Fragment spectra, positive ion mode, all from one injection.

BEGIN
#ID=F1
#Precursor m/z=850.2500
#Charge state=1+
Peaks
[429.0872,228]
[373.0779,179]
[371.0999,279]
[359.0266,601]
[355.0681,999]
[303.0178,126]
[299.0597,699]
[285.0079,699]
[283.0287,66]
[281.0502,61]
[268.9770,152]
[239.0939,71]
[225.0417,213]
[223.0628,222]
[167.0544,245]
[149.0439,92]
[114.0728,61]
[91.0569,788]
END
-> Reads as siloxane background ion. Eluted at 692 s.

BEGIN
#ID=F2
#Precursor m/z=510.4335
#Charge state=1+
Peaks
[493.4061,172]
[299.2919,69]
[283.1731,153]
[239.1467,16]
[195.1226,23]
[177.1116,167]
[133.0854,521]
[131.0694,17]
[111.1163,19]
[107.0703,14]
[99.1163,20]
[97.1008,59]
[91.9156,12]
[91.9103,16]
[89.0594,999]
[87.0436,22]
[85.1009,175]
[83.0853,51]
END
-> Fragments: 493.4061 C27H57O7+, 283.1731 C12H27O7+, 97.1008 C7H13+, 85.1009 C6H13+. Tentatively CCCCCCCCCCCCCCCOCCOCCOCCOCCOCCOCCO or a related isomer (C27H56O7, [M+NH4]+). Likely class: Organooxygen compounds. Eluted at 693 s.
Chance of each structure for C27H56O7 [M+NH4]+: CCCCCCCCCCCCCCCOCCOCCOCCOCCOCCOCCO: 0.50; none of these: 0.50

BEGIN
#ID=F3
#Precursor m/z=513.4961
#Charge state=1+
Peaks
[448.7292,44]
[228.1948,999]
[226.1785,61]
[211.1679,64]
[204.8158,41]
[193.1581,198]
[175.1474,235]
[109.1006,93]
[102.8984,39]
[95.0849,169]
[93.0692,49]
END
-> Candidate ion formulas, none certain: C31H65N2O3+ 0.78. Top candidate: [M+H]+ of C31H64N2O3. If C31H65N2O3+: main product ions: 228.1948 C13H26NO2+, 175.1474 C13H19+. Eluted at 693 s.

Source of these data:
Source given for the study: environmental samples
MS platform: Q Exactive
Sample: setting: Amazon rain-forest soil; extract: solid phase extraction (PPL), methanol; method: C18 reverse phase, positive mode, Q Exactive; material: soil dissolved organic matter
Title: Soil DOM
